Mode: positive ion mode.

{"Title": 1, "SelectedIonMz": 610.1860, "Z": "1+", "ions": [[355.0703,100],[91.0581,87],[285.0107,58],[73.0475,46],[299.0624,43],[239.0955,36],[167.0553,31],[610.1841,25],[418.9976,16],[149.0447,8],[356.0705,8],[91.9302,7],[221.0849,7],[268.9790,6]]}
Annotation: Reads as siloxane background ion. (p = 0.95). Elutes at 1.4 min.

{"Title": 2, "SelectedIonMz": 236.1133, "Z": "1+", "ions": [[159.0653,100,"C7H11O4+ (C2H7NO2 lost)"],[194.1540,19],[116.9680,18],[118.1227,15],[113.0601,9,"C6H9O2+ (C3H9NO4 lost)"],[91.9308,7],[196.1695,6],[109.9593,6],[103.0757,5,"C5H11O2+ (C4H7NO4 lost)"],[179.7811,5],[104.0708,4],[177.0554,4],[114.8783,4],[115.0097,4]]}
Annotation: [M+NH4]+ of C9H14O6; a weak lead is triacetin, CC(=O)OCC(COC(C)=O)OC(C)=O or something close to it. (p = 0.69). Elutes at 1.3 min.
Chance of each structure for C9H14O6 [M+NH4]+: triacetin, CC(=O)OCC(COC(C)=O)OC(C)=O (44%); other (56%)

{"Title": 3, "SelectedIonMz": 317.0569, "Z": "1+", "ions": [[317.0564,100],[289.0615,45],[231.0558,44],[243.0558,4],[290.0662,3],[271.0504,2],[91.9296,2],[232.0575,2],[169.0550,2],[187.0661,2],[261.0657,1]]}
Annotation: Tentative formulas, best first: C13H14N2NaO4S+ (80% of fragment height); C10H13N4O6S+ (85% of fragment height). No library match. Elutes at 1.5 min.

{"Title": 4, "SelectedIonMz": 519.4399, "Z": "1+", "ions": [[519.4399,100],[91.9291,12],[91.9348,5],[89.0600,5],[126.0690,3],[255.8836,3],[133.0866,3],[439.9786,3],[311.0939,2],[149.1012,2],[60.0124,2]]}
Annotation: Best ion formula, uncertain: C31H60NaO4+. This ion alone may not settle the call. Elutes at 1.1 min.

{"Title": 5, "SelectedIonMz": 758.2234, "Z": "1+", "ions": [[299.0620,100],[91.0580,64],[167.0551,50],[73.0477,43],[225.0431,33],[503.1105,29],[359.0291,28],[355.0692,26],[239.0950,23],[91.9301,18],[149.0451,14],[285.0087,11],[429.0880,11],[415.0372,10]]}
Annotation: Reads as siloxane background ion. (p = 0.95). Elutes at 1.4 min.

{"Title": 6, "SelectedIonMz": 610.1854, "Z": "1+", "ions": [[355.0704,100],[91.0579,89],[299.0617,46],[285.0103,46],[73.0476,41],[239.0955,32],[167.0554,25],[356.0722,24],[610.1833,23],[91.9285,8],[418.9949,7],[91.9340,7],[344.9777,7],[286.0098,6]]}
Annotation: Reads as siloxane background ion. (p = 0.95). Elutes at 0.9 min.

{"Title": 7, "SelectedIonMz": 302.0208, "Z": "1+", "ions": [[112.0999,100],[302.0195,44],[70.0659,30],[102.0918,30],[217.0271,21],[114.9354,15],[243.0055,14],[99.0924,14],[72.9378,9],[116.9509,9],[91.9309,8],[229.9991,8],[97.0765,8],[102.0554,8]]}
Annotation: Low-mass fragments fit 99.0924 C5H11N2+, 97.0765 C5H9N2+, 70.0659 C4H8N+. Possible markers: 70.0659 (proline immonium). No formula scored well. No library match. Elutes at 1.5 min.

{"Title": 8, "SelectedIonMz": 385.3306, "Z": "1+", "ions": [[129.0551,100,"C6H9O3+"],[111.0445,87,"C6H7O2+"],[101.0604,62,"C5H9O2+"],[71.0865,57,"C5H11+"],[57.0707,56,"C4H9+"],[103.0760,53,"C5H11O2+"],[185.1174,53,"C10H17O3+"],[59.0611,45],[85.1017,42,"C6H13+"],[147.0655,26,"C6H11O4+"],[59.0500,12,"C3H7O+"],[83.0498,10,"C5H7O+"],[203.1285,10,"C10H19O4+ (C13H26 lost)"],[88.1126,10]]}
Annotation: Ion C23H45O4+, likely [M+H]+ of C23H44O4; structure open. (p = 0.77). Elutes at 1.4 min.
Chance of each structure for C23H44O4 [M+H]+: CCCCCCCCCCCCCOC(=O)CCCCC(=O)OCC(C)C (in silico) (8%); CCCCCCCCCCCCCOC(=O)CCCCC(=O)OCCCC (in silico) (3%); other (89%)

{"Title": 9, "SelectedIonMz": 194.1182, "Z": "1+", "ions": [[194.1178,100,"precursor"],[135.0443,75,"C8H7O2+ (C3H9N lost)"],[109.9592,15],[58.0660,14,"C3H8N+ (C8H8O2 lost)"],[89.0603,7],[116.9682,7],[107.0495,6,"C7H7O+ (C4H9NO lost)"],[136.0472,4],[153.9481,4],[159.1169,3],[108.9618,3],[171.9590,2],[135.1167,2],[154.0950,2]]}
Annotation: Ion C11H16NO2+, likely [M+H]+ of C11H15NO2; structure open. (p = 0.80). Elutes at 0.9 min.
Chance of each structure for C11H15NO2 [M+H]+: Butyl 4-aminobenzoate, CCCCOC(=O)c1ccc(N)cc1 (20%); pentyl pyridine-4-carboxylate, CCCCCOC(=O)c1ccncc1 (4%); other (76%)

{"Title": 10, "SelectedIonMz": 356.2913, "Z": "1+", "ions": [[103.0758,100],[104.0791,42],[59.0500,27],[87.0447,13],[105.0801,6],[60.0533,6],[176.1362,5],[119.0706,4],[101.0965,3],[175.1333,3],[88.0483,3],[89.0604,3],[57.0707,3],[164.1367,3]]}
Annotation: Best ion formula, uncertain: C17H40NO6+. What was isolated is the M+2 isotope of that ion. (p = 0.77). Elutes at 0.9 min.

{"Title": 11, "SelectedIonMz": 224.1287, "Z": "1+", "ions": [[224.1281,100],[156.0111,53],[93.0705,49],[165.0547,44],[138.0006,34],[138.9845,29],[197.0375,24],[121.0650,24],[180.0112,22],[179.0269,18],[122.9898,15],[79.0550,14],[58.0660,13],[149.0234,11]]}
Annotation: Best ion formula, uncertain: C12H18NO3+. Elutes at 1.5 min.

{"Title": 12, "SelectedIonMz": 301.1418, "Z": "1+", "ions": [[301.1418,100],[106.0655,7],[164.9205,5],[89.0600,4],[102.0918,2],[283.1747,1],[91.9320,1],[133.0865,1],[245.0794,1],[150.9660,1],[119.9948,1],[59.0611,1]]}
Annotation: Losses from the precursor: C4H8 to 245.0794. Low-mass fragments fit 106.0655 C7H8N+, 89.0600 C4H9O2+, 59.0611 C2H7N2+. Possible markers: 89.0600 (polyethylene glycol unit). No formula scored well. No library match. Elutes at 1.3 min.

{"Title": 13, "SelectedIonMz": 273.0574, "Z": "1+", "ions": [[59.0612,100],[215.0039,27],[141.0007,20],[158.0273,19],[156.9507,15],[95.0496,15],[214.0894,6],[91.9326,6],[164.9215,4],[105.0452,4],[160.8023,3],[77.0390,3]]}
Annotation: Low-mass fragments fit 59.0612 C2H7N2+. Tentative formulas, best first: C10H14ClN4OS+ (86% of fragment height). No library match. Elutes at 1.0 min.

{"Title": 14, "SelectedIonMz": 194.1183, "Z": "1+", "ions": [[194.1178,100,"precursor"],[135.0443,78,"C8H7O2+ (C3H9N lost)"],[58.0660,19,"C3H8N+ (C8H8O2 lost)"],[109.9592,19],[89.0604,7],[116.9686,6],[136.0476,6],[107.0495,6,"C7H7O+ (C4H9NO lost)"],[108.9616,4],[148.1125,3,"C10H14N+ (CH2O2 lost)"],[153.9477,3],[159.1167,2],[171.9595,2],[107.9604,2]]}
Annotation: Ion C11H16NO2+, likely [M+H]+ of C11H15NO2; structure open. (p = 0.80). Elutes at 1.4 min.
Chance of each structure for C11H15NO2 [M+H]+: Butyl 4-aminobenzoate, CCCCOC(=O)c1ccc(N)cc1 (20%); pentyl pyridine-4-carboxylate, CCCCCOC(=O)c1ccncc1 (4%); other (76%)

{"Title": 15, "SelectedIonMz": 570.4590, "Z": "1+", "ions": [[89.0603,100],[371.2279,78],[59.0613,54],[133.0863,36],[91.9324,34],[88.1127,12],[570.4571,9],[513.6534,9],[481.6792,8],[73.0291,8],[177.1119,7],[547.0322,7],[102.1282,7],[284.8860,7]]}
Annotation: Low-mass fragments fit 102.1282 C6H16N+, 89.0603 C4H9O2+, 88.1127 C5H14N+, 73.0291 C3H5O2+, 59.0613 C2H7N2+. Possible markers: 89.0603 (polyethylene glycol unit). No formula scored well. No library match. Elutes at 1.3 min.

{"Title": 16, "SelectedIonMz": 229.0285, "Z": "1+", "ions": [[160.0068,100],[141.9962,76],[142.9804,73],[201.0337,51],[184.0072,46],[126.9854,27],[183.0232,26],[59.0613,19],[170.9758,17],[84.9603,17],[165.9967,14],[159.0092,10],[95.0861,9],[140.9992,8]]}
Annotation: Reads as metal adduct ion. (p = 0.65). Elutes at 1.4 min.

{"Title": 17, "SelectedIonMz": 438.3801, "Z": "1+", "ions": [[102.1283,100],[239.1484,26,"C10H23O6+ (C13H29N lost)"],[89.0605,24],[91.9312,17],[133.0858,6],[234.9500,4],[103.1313,4],[90.9775,3],[93.0070,2],[193.1784,2],[95.0792,2],[231.9556,2],[60.0815,2],[59.0612,2]]}
Annotation: Best ion formula, uncertain: C23H52NO6+. (p = 0.76). Elutes at 1.4 min.

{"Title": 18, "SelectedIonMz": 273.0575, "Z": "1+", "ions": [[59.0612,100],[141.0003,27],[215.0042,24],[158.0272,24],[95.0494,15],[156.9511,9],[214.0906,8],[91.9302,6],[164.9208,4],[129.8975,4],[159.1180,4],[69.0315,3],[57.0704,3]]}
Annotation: Best ion formula, uncertain: C9H14NaO8+. This ion alone may not settle the call. Much of the strong signal is not assigned to this ion. Elutes at 1.4 min.

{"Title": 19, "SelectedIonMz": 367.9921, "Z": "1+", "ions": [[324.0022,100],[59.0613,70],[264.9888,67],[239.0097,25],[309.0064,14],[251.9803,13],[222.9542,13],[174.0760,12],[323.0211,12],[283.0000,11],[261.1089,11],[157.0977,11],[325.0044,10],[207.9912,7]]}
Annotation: Reads as metal adduct ion. A better scan would help confirm this. (p = 0.73). Elutes at 1.5 min.

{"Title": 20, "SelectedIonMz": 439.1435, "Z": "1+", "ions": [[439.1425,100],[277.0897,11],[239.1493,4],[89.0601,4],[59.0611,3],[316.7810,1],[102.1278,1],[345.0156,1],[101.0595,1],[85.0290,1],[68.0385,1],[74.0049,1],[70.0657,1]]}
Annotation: Losses from the precursor: C6H10O5 to 277.0897. Low-mass fragments fit 102.1278 C6H16N+, 89.0601 C4H9O2+, 85.0290 C4H5O2+, 70.0657 C4H8N+, 59.0611 C2H7N2+. Possible markers: 89.0601 (polyethylene glycol unit). Tentative formulas, best first: C22H23N4O4S+ (79% of fragment height). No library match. Elutes at 1.6 min.

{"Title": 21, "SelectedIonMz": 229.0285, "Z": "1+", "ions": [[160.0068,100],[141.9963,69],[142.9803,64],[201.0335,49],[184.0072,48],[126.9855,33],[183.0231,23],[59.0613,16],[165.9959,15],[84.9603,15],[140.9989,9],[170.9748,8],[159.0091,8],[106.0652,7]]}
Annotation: Reads as metal adduct ion. (p = 0.65). Elutes at 0.9 min.

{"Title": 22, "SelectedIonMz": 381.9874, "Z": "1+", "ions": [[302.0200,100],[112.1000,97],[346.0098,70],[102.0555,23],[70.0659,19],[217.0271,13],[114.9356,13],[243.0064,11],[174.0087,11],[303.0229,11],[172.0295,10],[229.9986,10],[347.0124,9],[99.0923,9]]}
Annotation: Likely iron adduct ion: FeC13H12NO9+. (p = 0.62). Elutes at 1.5 min.

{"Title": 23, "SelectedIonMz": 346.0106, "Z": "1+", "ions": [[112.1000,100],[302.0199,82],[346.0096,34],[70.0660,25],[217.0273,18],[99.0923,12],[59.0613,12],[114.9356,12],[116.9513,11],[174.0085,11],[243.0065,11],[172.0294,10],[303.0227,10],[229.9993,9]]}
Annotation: Low-mass fragments fit 99.0923 C5H11N2+, 70.0660 C4H8N+, 59.0613 C2H7N2+. Possible markers: 70.0660 (proline immonium). No formula scored well. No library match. Elutes at 1.5 min.

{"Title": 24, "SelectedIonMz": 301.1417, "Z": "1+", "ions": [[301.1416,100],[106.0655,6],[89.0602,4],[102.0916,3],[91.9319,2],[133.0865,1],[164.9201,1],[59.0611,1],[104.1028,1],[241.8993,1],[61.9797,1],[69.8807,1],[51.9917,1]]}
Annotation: Low-mass fragments fit 106.0655 C7H8N+, 89.0602 C4H9O2+, 59.0611 C2H7N2+. Possible markers: 89.0602 (polyethylene glycol unit). No formula scored well. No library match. Elutes at 0.9 min.

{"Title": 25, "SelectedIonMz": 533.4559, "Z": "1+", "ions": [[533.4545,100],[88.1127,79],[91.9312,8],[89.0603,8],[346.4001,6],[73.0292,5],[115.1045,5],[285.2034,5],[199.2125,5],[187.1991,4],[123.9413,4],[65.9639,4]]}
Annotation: Ion formula C32H62NaO4+; adduct and structure open. This ion alone may not settle the call. Elutes at 1.5 min.

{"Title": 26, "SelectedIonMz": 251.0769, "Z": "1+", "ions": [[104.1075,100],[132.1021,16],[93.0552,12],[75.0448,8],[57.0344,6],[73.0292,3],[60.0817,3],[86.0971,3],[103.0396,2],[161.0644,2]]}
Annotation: Best ion formula, uncertain: C9H15O8+. A better scan would help confirm this. Much of the strong signal is not assigned to this ion. Elutes at 1.5 min.

{"Title": 27, "SelectedIonMz": 385.3305, "Z": "1+", "ions": [[129.0549,100,"C6H9O3+"],[111.0446,88,"C6H7O2+"],[57.0708,77,"C4H9+"],[101.0602,72,"C5H9O2+"],[185.1173,62,"C10H17O3+"],[71.0863,59,"C5H11+"],[103.0759,52,"C5H11O2+"],[59.0613,52],[85.1017,41,"C6H13+"],[147.0656,28,"C6H11O4+"],[59.0499,13,"C3H7O+"],[83.0498,12,"C5H7O+"],[88.1128,9],[91.9296,9]]}
Annotation: Ion C23H45O4+, likely [M+H]+ of C23H44O4; structure open. (p = 0.77). Elutes at 1.0 min.
Chance of each structure for C23H44O4 [M+H]+: CCCCCCCCCCCCCOC(=O)CCCCC(=O)OCC(C)C (in silico) (8%); CCCCCCCCCCCCCOC(=O)CCCCC(=O)OCCCC (in silico) (3%); other (89%)

{"Title": 28, "SelectedIonMz": 310.2595, "Z": "1+", "ions": [[103.0759,100,"C5H11O2+"],[59.0500,41,"C3H7O+"],[127.0157,35],[131.1071,17,"C7H15O2+ (C8H21NO3 lost)"],[209.1172,16],[87.0445,13,"C4H7O2+"],[237.1130,11],[128.0192,10],[82.9898,10],[75.0448,8,"C3H7O2+"],[57.0706,7,"C4H9+"],[175.1330,7],[183.0423,6],[85.0289,6,"C4H5O2+"]]}
Annotation: Ion C15H36NO5+, likely [M+NH4]+ of C15H32O5; structure open. A better scan would help confirm this. (p = 0.88). Elutes at 1.6 min.
Chance of each structure for C15H32O5 [M+NH4]+: CCCCOCCOCCOCOCCOCCCC (in silico) (15%); other (85%)

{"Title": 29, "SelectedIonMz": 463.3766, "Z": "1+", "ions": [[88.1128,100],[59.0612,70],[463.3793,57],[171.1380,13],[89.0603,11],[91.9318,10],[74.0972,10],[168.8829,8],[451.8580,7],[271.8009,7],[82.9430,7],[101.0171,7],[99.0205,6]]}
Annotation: Ion formula C27H52NaO4+; adduct and structure open. This ion alone may not settle the call. Much of the strong signal is not assigned to this ion. Elutes at 1.2 min.

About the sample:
Organism or sample type: Homo sapiens
MS platform: Q-Exactive
Preparation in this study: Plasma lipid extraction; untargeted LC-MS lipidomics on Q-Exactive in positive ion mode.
Clinical group: normal control
Material: plasma
Method: positive mode LC-MS, Q-Exactive
Project: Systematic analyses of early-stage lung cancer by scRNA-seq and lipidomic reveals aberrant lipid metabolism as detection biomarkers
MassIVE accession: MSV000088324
